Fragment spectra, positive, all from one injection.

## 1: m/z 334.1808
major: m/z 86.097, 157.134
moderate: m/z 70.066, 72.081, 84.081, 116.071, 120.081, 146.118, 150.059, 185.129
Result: Tentatively Ala-Leu-Met, CSCCC(NC(=O)C(CC(C)C)NC(=O)C(C)N)C(=O)O or a related isomer (C14H27N3O4S, [M+H]+). Confidence 0.51. tR 135 s.
Peak assignments: 185.129 C9H17N2O2+ | 157.134 C8H17N2O+ | 150.059 C5H12NO2S+ | 146.118 C7H16NO2+ | 120.081 C8H10N+ | 116.071 C5H10NO2+ | 86.097 C5H12N+ | 84.081 C5H10N+ | 72.081 C4H10N+ | 70.066 C4H8N+
Chance of each structure for C14H27N3O4S [M+H]+: Ala-Leu-Met, CSCCC(NC(=O)C(CC(C)C)NC(=O)C(C)N)C(=O)O, p=20% | Ala-Ile-Met, CCC(C)C(NC(=O)C(C)N)C(=O)NC(CCSC)C(=O)O, p=12% | not listed, p=68%

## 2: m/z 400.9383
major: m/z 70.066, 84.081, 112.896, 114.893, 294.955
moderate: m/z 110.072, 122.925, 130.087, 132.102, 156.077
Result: Low-mass fragments fit 156.077 C6H10N3O2+, 132.102 C6H14NO2+, 130.087 C6H12NO2+, 110.072 C5H8N3+, 84.081 C5H10N+, 70.066 C4H8N+. Commonly read as 110.072 (histidine immonium), 84.081 (lysine or pipecolate immonium), 70.066 (proline immonium), though other structures fit. tR 14 s.

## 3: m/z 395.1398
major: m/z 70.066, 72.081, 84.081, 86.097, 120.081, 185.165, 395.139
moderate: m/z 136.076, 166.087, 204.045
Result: Low-mass fragments fit 136.076 C8H10NO+, 120.081 C8H10N+, 86.097 C5H12N+, 84.081 C5H10N+, 72.081 C4H10N+, 70.066 C4H8N+. Commonly read as 136.076 (tyrosine immonium), 120.081 (phenylalanine immonium), 86.097 (leucine or isoleucine immonium), though other structures fit. tR 147 s.

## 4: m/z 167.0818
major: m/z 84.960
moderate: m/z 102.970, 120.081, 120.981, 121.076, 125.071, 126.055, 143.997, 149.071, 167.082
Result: Ion formula C8H11N2O2+; adduct and structure open. Some main peaks are unassigned, so the spectrum may be mixed. tR 90 s.

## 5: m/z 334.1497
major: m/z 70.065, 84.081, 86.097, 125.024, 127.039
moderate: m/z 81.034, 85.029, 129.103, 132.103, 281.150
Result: Tentative composition C14H24NO8+. Another ion of the same compound would help confirm this. Confidence 0.70. tR 39 s.
Peak assignments: 132.103 C6H14NO2+ | 127.039 C6H7O3+ | 125.024 C6H5O3+ | 86.097 C5H12N+ | 85.029 C4H5O2+ | 84.081 C5H10N+ | 81.034 C5H5O+ | 70.065 C4H8N+

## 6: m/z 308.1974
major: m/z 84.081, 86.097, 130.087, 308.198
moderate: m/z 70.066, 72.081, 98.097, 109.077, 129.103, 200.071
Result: Likely formula C16H25N3O3 ([M+H]+, ion C16H26N3O3+). Confidence 0.77. tR 48 s.
Peak assignments: 308.198 precursor | 130.087 C6H12NO2+ | 129.103 C6H13N2O+ | 109.077 C6H9N2+ | 98.097 C6H12N+ | 86.097 C5H12N+ | 84.081 C5H10N+ | 72.081 C4H10N+ | 70.066 C4H8N+

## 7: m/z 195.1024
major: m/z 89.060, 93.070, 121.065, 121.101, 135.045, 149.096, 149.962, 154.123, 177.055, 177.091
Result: Neutral losses: H2O to 177.091, CH2O2 to 149.096, C2H2O3 to 121.101. Low-mass fragments fit 149.096 C10H13O+, 121.101 C9H13+, 121.065 C8H9O+, 93.070 C7H9+, 89.060 C4H9O2+. Commonly read as 89.060 (polyethylene glycol unit), though other structures fit. tR 168 s.

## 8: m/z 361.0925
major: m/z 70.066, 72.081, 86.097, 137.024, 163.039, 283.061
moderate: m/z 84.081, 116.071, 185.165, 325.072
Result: Neutral losses: 2 H2O to 325.072. Low-mass fragments fit 116.071 C5H10NO2+, 86.097 C5H12N+, 84.081 C5H10N+, 72.081 C4H10N+, 70.066 C4H8N+. Commonly read as 86.097 (leucine or isoleucine immonium), 84.081 (lysine or pipecolate immonium), 70.066 (proline immonium), though other structures fit. tR 137 s.

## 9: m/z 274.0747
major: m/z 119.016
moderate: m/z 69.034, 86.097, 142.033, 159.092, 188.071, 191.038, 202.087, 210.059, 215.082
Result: Tentative composition C11H16NO5S+. A better scan would help confirm this. Confidence 0.81. tR 120 s.
Peak assignments: 210.059 C10H12NO2S+ (loss of CH2O2 + H2O) | 191.038 C7H11O4S+ (loss of C4H5NO) | 188.071 C11H10NO2+ (loss of H6O3S) | 142.033 C6H8NOS+ | 119.016 C4H7O2S+ | 86.097 C5H12N+ | 69.034 C4H5O+

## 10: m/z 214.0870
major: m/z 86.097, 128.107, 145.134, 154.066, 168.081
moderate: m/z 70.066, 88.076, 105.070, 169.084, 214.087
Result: Ion formula C13H12NO2+; adduct and structure open. A better scan would help confirm this. tR 140 s.

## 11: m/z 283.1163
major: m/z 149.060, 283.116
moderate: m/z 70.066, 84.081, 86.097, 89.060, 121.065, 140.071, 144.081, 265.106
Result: Neutral losses: H2O to 265.106. Low-mass fragments fit 144.081 C10H10N+, 140.071 C7H10NO2+, 121.065 C8H9O+, 89.060 C4H9O2+, 86.097 C5H12N+, 84.081 C5H10N+, 70.066 C4H8N+. Commonly read as 89.060 (polyethylene glycol unit), 86.097 (leucine or isoleucine immonium), 84.081 (lysine or pipecolate immonium), though other structures fit. tR 131 s.

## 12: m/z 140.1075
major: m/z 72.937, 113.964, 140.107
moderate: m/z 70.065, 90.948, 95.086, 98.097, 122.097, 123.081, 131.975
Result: Tentative composition C8H14NO+. tR 183 s.

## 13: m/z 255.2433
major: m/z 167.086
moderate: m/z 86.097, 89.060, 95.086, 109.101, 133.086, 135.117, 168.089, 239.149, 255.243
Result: Low-mass fragments fit 109.101 C8H13+, 95.086 C7H11+, 86.097 C5H12N+. Commonly read as 86.097 (leucine or isoleucine immonium), though other structures fit. tR 211 s.

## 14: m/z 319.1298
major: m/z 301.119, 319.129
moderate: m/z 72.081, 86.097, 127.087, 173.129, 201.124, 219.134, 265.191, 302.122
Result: Tentative composition C16H19N2O5+. A better scan would help confirm this. Confidence 0.76. tR 79 s.
Peak assignments: 319.129 precursor | 301.119 C16H17N2O4+ (loss of H2O) | 127.087 C6H11N2O+ | 86.097 C5H12N+ | 72.081 C4H10N+
Chance of each structure for C16H18N2O5 [M+H]+: OCc1cc2c([nH]c3ccccc32)c(C(O)C(O)C(O)CO)n1, p=7% | 1-(1H-perimidin-2-yl)pentane-1,2,3,4,5-pentol, OCC(O)C(O)C(O)C(O)C1=Nc2cccc3cccc(c23)N1, p=3% | not listed, p=90%

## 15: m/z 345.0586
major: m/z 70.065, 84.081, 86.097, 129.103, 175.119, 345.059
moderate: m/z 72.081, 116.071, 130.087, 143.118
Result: Low-mass fragments fit 143.118 C7H15N2O+, 130.087 C6H12NO2+, 129.103 C6H13N2O+, 116.071 C5H10NO2+, 86.097 C5H12N+, 84.081 C5H10N+, 72.081 C4H10N+, 70.065 C4H8N+. Commonly read as 86.097 (leucine or isoleucine immonium), 84.081 (lysine or pipecolate immonium), 70.065 (proline immonium), though other structures fit. tR 19 s.

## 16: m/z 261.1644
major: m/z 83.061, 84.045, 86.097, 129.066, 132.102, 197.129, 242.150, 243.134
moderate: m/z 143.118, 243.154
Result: Likely formula C11H21N3O4 ([M+H]+, ion C11H22N3O4+). The selected precursor is its M+1 isotope peak. Confidence 0.76. tR 32 s.

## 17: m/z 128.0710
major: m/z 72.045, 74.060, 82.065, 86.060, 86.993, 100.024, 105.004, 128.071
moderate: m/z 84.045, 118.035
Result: Ion formula C6H10NO2+; adduct and structure open. tR 25 s.

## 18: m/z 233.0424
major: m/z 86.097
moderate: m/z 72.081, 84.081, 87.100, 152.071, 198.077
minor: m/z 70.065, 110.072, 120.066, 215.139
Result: Low-mass fragments fit 84.081 C5H10N+, 72.081 C4H10N+. tR 19 s.

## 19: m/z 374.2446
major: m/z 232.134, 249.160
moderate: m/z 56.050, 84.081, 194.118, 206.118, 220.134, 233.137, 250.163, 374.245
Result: Likely formula C21H31N3O3 ([M+H]+, ion C21H32N3O3+). Confidence 0.85. tR 183 s.
Peak assignments: 374.245 precursor | 249.160 C14H21N2O2+ | 232.134 C14H18NO2+ | 220.134 C13H18NO2+ | 206.118 C12H16NO2+ | 194.118 C11H16NO2+ | 84.081 C5H10N+ | 56.050 C3H6N+

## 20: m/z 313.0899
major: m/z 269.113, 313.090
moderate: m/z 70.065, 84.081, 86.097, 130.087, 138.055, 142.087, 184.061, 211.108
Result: Low-mass fragments fit 142.087 C7H12NO2+, 138.055 C7H8NO2+, 130.087 C6H12NO2+, 86.097 C5H12N+, 84.081 C5H10N+, 70.065 C4H8N+. Commonly read as 86.097 (leucine or isoleucine immonium), 84.081 (lysine or pipecolate immonium), 70.065 (proline immonium), though other structures fit. tR 33 s.

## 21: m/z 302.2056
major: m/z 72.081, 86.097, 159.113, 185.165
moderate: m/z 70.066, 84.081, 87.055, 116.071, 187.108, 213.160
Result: Low-mass fragments fit 87.055 C3H7N2O+, 86.097 C5H12N+, 84.081 C5H10N+, 72.081 C4H10N+, 70.066 C4H8N+. Commonly read as 86.097 (leucine or isoleucine immonium), 84.081 (lysine or pipecolate immonium), 70.066 (proline immonium), though other structures fit. tR 45 s.

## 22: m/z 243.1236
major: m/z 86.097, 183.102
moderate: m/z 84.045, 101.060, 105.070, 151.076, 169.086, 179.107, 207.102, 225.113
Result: Neutral losses: H2O to 225.113, 2 H2O to 207.102, C2H4O2 to 183.102, CH2O2 + H2O to 179.107. Low-mass fragments fit 105.070 C8H9+, 101.060 C5H9O2+, 86.097 C5H12N+, 84.045 C4H6NO+. Commonly read as 86.097 (leucine or isoleucine immonium), though other structures fit. tR 133 s.

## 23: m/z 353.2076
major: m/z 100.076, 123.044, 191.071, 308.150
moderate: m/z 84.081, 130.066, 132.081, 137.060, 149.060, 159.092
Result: Neutral losses: C2H7N to 308.150. Candidate ion formulas, none certain: C18H29N2O5+ (score 0.76, explains 94%). If C18H29N2O5+: fragments: 308.150 C16H22NO5+, 191.071 C11H11O3+, 159.092 C10H11N2+, 149.060 C9H9O2+, 137.060 C8H9O2+, 132.081 C9H10N+, 130.066 C9H8N+, 123.044 C7H7O2+, 100.076 C5H10NO+, 84.081 C5H10N+. tR 177 s.

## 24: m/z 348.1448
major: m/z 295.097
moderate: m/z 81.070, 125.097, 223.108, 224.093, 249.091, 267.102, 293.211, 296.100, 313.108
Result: Likely formula C18H18O6 ([M+NH4]+, ion C18H22NO6+). Confidence 0.89. tR 191 s.
Peak assignments: 313.108 C18H17O5+ (loss of H2O + NH3) | 295.097 C18H15O4+ (loss of 2 H2O + NH3) | 267.102 C17H15O3+ (loss of CH7NO3) | 249.091 C17H13O2+ (loss of CH9NO4) | 224.093 C11H14NO4+ | 125.097 C8H13O+ | 81.070 C6H9+
Chance of each structure for C18H18O6 [M+NH4]+: O=C(O)CCc1ccc(O)c(-c2cc(CCC(=O)O)ccc2O)c1, p=19% | 2,2-bis(3-hydroxyphenyl)hexanedioic acid, O=C(O)CCCC(C(=O)O)(c1cccc(O)c1)c1cccc(O)c1, p=5% | not listed, p=76%

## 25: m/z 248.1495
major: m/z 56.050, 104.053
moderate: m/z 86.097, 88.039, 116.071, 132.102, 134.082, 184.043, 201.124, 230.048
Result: Likely formula C11H21NO5 ([M+H]+, ion C11H22NO5+). tR 38 s.

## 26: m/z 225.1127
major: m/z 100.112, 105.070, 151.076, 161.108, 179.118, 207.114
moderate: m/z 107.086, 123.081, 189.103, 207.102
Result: Neutral losses: H2O to 207.102. Low-mass fragments fit 161.108 C10H13N2+, 123.081 C8H11O+, 107.086 C8H11+, 105.070 C8H9+. tR 131 s.

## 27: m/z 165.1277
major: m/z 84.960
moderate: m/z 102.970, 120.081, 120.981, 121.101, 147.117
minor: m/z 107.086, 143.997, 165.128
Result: Low-mass fragments fit 147.117 C11H15+, 121.101 C9H13+, 120.081 C8H10N+. Commonly read as 120.081 (phenylalanine immonium), though other structures fit. tR 193 s.

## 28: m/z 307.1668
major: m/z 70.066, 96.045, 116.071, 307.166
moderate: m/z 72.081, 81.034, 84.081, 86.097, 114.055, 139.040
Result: Likely formula C16H22N2O4 ([M+H]+, ion C16H23N2O4+). Class: Carboxylic acids and derivatives. Confidence 0.79. tR 146 s.
Peak assignments: 307.166 precursor | 139.040 C7H7O3+ | 116.071 C5H10NO2+ | 114.055 C5H8NO2+ | 96.045 C5H6NO+ | 86.097 C5H12N+ | 84.081 C5H10N+ | 81.034 C5H5O+ | 72.081 C4H10N+ | 70.066 C4H8N+

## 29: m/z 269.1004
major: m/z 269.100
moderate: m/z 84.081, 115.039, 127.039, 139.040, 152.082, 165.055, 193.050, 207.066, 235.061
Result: Low-mass fragments fit 152.082 C7H10N3O+, 127.039 C6H7O3+, 115.039 C5H7O3+, 84.081 C5H10N+. Commonly read as 84.081 (lysine or pipecolate immonium), though other structures fit. tR 50 s.

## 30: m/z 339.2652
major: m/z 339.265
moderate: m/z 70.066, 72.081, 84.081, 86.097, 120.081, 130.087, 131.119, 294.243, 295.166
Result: Neutral losses: CH3NO to 294.243. Low-mass fragments fit 131.119 C6H15N2O+, 130.087 C6H12NO2+, 120.081 C8H10N+, 86.097 C5H12N+, 84.081 C5H10N+, 72.081 C4H10N+, 70.066 C4H8N+. Commonly read as 120.081 (phenylalanine immonium), 86.097 (leucine or isoleucine immonium), 84.081 (lysine or pipecolate immonium), though other structures fit. tR 125 s.

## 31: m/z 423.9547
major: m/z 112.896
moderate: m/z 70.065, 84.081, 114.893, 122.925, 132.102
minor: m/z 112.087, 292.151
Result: Likely inorganic or metal-containing ion. Confidence 0.80. tR 14 s.

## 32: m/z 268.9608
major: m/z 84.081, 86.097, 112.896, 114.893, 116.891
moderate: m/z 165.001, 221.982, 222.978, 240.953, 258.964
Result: No annotation. tR 14 s.

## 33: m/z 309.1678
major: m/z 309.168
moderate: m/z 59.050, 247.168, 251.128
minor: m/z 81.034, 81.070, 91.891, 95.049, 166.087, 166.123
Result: Low-mass fragments fit 166.123 C10H16NO+, 95.049 C6H7O+, 81.070 C6H9+, 81.034 C5H5O+, 59.050 C3H7O+. tR 186 s.

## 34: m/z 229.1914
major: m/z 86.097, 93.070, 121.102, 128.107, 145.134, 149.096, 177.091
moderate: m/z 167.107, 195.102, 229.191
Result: Likely formula C12H24N2O2 ([M+H]+, ion C12H25N2O2+). Class: Carboximidic acids and derivatives. A better scan would help confirm this. Confidence 0.93. tR 166 s.
Peak assignments: 229.191 precursor | 145.134 C7H17N2O+ (loss of C5H8O) | 128.107 C7H14NO+ | 121.102 C9H13+ | 93.070 C7H9+ | 86.097 C5H12N+
Chance of each structure for C12H24N2O2 [M+H]+: CCCCC(=O)NCCCCCNC(C)=O (in silico), p=14% | CC(=O)NCCCCCNC(=O)CC(C)C (in silico), p=6% | not listed, p=80%

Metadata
Source: Homo sapiens
Acquired on: Q Exactive
Study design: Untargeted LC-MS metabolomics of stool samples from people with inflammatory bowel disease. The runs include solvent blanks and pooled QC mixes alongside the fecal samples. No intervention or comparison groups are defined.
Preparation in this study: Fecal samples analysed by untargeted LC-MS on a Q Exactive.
Material: feces
Clinical group: inflammatory bowel disease
Study: IBD Stool Samples Metabolomics
Accession: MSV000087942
